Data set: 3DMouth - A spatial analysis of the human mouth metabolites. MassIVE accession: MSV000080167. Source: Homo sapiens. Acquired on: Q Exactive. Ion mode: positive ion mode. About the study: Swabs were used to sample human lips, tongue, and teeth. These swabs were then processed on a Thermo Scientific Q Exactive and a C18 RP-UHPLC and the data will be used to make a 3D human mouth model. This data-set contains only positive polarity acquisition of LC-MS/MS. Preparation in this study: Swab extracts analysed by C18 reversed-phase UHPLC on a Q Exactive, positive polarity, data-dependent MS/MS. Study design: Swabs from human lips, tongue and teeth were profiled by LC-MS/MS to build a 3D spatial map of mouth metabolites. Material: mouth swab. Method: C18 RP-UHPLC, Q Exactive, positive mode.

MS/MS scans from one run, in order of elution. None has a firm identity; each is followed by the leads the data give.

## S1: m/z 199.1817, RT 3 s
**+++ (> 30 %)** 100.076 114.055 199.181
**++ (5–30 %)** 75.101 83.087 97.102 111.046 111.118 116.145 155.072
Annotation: C11H23N2O+; most likely C11H22N2O as [M+H]+. No structure assigned.
Annotated peaks: 83.087 C6H11+; 97.102 C7H13+; 100.076 C5H10NO+; 111.118 C8H15+; 116.145 C7H18N+; 199.181 C11H23N2O+ precursor

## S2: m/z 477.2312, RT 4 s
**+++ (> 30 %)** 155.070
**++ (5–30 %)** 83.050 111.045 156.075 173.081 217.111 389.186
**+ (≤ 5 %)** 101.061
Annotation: C22H37O11+; most likely C22H36O11 as [M+H]+. No structure assigned.
Annotated peaks: 83.050 C5H7O+; 101.061 C5H9O2+; 111.045 C6H7O2+; 173.081 C8H13O4+; 389.186 C18H29O9+
Structure candidates for C22H36O11 [M+H]+, most likely first: O=C1CCCCC(=O)OCCOCCOC(=O)CCCCC(=O)OCCOCCOCCO1 (in silico): 0.20; something else: 0.80

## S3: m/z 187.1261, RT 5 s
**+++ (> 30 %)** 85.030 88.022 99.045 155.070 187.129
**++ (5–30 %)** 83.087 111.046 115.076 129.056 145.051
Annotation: Reads as inorganic or metal-containing ion. A better scan would help confirm this.

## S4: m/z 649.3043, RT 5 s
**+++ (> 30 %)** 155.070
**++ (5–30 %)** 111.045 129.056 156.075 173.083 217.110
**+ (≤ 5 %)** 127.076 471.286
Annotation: Ion formula probably C30H49O15+.
Annotated peaks: 111.045 C6H7O2+; 127.076 C7H11O2+; 129.056 C6H9O3+; 173.083 C8H13O4+; 217.110 C10H17O5+; 471.286 C21H43O11+
Structure candidates for C30H48O15 [M+H]+, most likely first: O=C1CCCCC(=O)OCCOCCOC(=O)CCCCC(=O)OCCOCCOC(=O)CCCCC(=O)OCCOCCO1 (in silico): 0.22; something else: 0.78

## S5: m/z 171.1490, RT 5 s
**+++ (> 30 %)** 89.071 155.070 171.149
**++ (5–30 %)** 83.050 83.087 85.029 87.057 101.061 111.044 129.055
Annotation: Ion formula probably C9H19N2O+.
Annotated peaks: 83.050 C5H7O+; 83.087 C6H11+; 87.057 C3H7N2O+; 89.071 C3H9N2O+; 171.149 C9H19N2O+ precursor
Structure candidates for C9H18N2O [M+H]+, most likely first: 2-amino-N-cyclohexylpropanamide, CC(N)C(=O)NC1CCCCC1: 0.08; 3-Cyclohexyl-1,1-dimethylurea, CN(C)C(=O)NC1CCCCC1: 0.06; something else: 0.86

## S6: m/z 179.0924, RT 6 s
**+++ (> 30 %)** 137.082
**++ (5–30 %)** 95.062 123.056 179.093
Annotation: C8H11N4O+; most likely C8H10N4O as [M+H]+. No structure assigned.
Annotated peaks: 95.062 C5H7N2+; 123.056 C6H7N2O+; 137.082 C6H9N4+; 179.093 C8H11N4O+ precursor

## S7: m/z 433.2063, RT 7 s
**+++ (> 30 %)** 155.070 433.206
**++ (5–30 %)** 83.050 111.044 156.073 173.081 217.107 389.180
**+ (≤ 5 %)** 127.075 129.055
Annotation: [M+H]+ of C20H32O10; best candidate, uncertain: 1,4,7,14,17,20-hexaoxacyclohexacosane-8,13,21,26-tetrone, O=C1CCCCC(=O)OCCOCCOC(=O)CCCCC(=O)OCCOCCO1. Likely class: Carboxylic acids and derivatives.
Annotated peaks: 83.050 C5H7O+; 111.044 C6H7O2+; 127.075 C7H11O2+; 129.055 C6H9O3+; 173.081 C8H13O4+; 217.107 C10H17O5+; 389.180 C18H29O9+; 433.206 C20H33O10+ precursor
Structure candidates for C20H32O10 [M+H]+, most likely first: 1,4,7,14,17,20-hexaoxacyclohexacosane-8,13,21,26-tetrone, O=C1CCCCC(=O)OCCOCCOC(=O)CCCCC(=O)OCCOCCO1: 0.67; something else: 0.33

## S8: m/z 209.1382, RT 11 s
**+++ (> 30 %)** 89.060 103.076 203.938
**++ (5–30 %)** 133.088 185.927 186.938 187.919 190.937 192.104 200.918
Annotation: Composition C9H21O5+; not identified further. Much of the strong signal is not assigned to this ion.

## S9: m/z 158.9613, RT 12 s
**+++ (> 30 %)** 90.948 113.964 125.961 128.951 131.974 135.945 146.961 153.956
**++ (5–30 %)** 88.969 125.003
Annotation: Reads as inorganic or metal-containing ion.

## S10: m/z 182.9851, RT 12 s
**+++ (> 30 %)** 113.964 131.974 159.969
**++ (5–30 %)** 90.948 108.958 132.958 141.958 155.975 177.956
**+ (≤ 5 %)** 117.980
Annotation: Reads as inorganic or metal-containing ion.

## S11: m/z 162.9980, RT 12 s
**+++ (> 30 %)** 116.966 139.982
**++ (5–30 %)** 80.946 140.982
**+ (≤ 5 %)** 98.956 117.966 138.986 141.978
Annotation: Reads as inorganic or metal-containing ion.

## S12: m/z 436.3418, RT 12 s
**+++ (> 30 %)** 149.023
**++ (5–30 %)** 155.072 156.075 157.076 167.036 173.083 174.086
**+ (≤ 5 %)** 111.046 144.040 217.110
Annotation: C26H46NO4+; most likely C26H42O4 as [M+NH4]+. No structure assigned. Likely class: Benzene and substituted derivatives. A better scan would help confirm this.
Annotated peaks: 111.046 C6H7O2+; 149.023 C8H5O3+; 167.036 C8H7O4+; 173.083 C8H13O4+
Structure candidates for C26H42O4 [M+NH4]+, most likely first: Dinonyl phthalate, CCCCCCCCCOC(=O)c1ccccc1C(=O)OCCCCCCCCC: 0.07; dinonan-2-yl benzene-1,3-dicarboxylate, CCCCCCCC(C)OC(=O)c1cccc(C(=O)OC(C)CCCCCCC)c1: 0.03; something else: 0.90

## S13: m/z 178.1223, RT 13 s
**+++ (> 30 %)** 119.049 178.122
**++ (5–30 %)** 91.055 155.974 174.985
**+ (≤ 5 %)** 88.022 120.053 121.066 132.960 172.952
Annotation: Composition C11H16NO+; not identified further. A better scan would help confirm this.
Annotated peaks: 91.055 C7H7+; 119.049 C8H7O+; 121.066 C8H9O+; 178.122 C11H16NO+ precursor

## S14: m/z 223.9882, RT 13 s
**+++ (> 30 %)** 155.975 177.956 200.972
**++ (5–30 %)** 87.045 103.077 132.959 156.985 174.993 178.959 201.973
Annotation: Reads as inorganic or metal-containing ion.

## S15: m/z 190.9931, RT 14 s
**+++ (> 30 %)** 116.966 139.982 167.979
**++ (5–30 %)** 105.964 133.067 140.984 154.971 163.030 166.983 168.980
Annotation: Reads as inorganic or metal-containing ion.

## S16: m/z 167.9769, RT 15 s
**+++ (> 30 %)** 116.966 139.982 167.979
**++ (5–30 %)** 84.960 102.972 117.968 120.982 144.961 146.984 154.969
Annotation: Reads as inorganic or metal-containing ion.

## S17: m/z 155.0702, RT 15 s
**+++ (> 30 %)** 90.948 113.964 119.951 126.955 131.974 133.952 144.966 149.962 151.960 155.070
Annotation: Reads as inorganic or metal-containing ion. Possibly formed in the source.

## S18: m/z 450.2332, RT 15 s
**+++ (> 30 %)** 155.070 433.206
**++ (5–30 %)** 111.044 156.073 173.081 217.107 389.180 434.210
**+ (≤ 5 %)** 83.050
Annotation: Likely 1,4,7,14,17,20-hexaoxacyclohexacosane-8,13,21,26-tetrone, O=C1CCCCC(=O)OCCOCCOC(=O)CCCCC(=O)OCCOCCO1 (C20H32O10, [M+NH4]+). Likely class: Carboxylic acids and derivatives.
Annotated peaks: 83.050 C5H7O+; 111.044 C6H7O2+; 173.081 C8H13O4+; 217.107 C10H17O5+; 389.180 C18H29O9+; 433.206 C20H33O10+
Structure candidates for C20H32O10 [M+NH4]+, most likely first: 1,4,7,14,17,20-hexaoxacyclohexacosane-8,13,21,26-tetrone, O=C1CCCCC(=O)OCCOCCOC(=O)CCCCC(=O)OCCOCCO1: 0.74; something else: 0.26

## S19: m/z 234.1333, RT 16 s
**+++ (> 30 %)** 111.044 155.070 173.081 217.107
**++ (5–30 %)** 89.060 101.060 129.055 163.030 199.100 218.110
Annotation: [M+NH4]+ of C10H16O5; best candidate, uncertain: Lactone G (AA-DEG), O=C1CCCCC(=O)OCCOCCO1.
Annotated peaks: 89.060 C4H9O2+; 101.060 C5H9O2+; 111.044 C6H7O2+; 129.055 C6H9O3+; 173.081 C8H13O4+; 217.107 C10H17O5+
Structure candidates for C10H16O5 [M+NH4]+, most likely first: Lactone G (AA-DEG), O=C1CCCCC(=O)OCCOCCO1: 0.59; something else: 0.41

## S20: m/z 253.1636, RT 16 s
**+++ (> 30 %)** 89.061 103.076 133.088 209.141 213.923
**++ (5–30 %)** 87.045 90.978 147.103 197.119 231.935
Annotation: [M+H]+ of C11H24O6; a weak lead is 2,5,8,11,14-Pentaoxahexadecan-16-ol, COCCOCCOCCOCCOCCO or something close to it.
Annotated peaks: 87.045 C4H7O2+; 89.061 C4H9O2+; 103.076 C5H11O2+; 147.103 C7H15O3+; 209.141 C9H21O5+
Structure candidates for C11H24O6 [M+H]+, most likely first: 2,5,8,11,14-Pentaoxahexadecan-16-ol, COCCOCCOCCOCCOCCO: 0.38; something else: 0.62

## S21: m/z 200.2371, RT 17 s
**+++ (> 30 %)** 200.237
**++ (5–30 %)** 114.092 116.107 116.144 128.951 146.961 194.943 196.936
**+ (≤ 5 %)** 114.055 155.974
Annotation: Ion formula probably C13H30N+.

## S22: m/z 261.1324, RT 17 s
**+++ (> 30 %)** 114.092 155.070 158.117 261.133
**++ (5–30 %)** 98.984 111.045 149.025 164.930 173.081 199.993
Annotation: Ion formula probably C12H21O6+. A better scan would help confirm this.

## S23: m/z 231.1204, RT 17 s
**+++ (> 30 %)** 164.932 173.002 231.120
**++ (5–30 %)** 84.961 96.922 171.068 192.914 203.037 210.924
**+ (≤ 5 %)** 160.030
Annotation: Ion formula probably C9H20NaO5+. A better scan would help confirm this. Much of the strong signal is not assigned to this ion.

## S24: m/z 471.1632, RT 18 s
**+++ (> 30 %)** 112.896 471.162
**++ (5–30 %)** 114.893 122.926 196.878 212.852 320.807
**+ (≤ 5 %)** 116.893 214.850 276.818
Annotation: Composition C20H32KO10+; not identified further. This ion alone may not settle the call.

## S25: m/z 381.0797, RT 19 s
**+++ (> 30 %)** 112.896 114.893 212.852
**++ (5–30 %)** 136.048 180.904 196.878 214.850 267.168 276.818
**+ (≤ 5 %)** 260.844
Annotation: Reads as inorganic or metal-containing ion.

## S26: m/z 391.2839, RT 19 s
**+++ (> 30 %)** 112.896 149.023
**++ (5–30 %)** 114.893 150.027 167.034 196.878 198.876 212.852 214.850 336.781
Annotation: Composition C24H39O4+; not identified further. Much of the strong signal is not assigned to this ion.

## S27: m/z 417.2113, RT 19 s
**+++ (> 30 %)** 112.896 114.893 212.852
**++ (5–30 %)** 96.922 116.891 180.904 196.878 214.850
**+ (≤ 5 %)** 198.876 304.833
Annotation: Ion formula probably C20H33O9+. A better scan would help confirm this. Much of the strong signal is not assigned to this ion.

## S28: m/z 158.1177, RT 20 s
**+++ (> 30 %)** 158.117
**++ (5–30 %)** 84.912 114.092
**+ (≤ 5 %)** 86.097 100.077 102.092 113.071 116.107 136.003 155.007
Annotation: Ion formula probably C8H16NO2+.
Annotated peaks: 86.097 C5H12N+; 100.077 C5H10NO+; 102.092 C5H12NO+; 114.092 C6H12NO+; 116.107 C6H14NO+; 158.117 C8H16NO2+ precursor

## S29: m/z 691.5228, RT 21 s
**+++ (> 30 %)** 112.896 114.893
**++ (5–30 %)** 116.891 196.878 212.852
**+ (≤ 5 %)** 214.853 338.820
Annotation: Reads as inorganic or metal-containing ion.

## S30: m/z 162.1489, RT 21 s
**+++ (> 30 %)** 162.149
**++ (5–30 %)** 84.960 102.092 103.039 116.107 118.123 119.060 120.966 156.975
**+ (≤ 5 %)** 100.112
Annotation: Composition C8H20NO2+; not identified further.
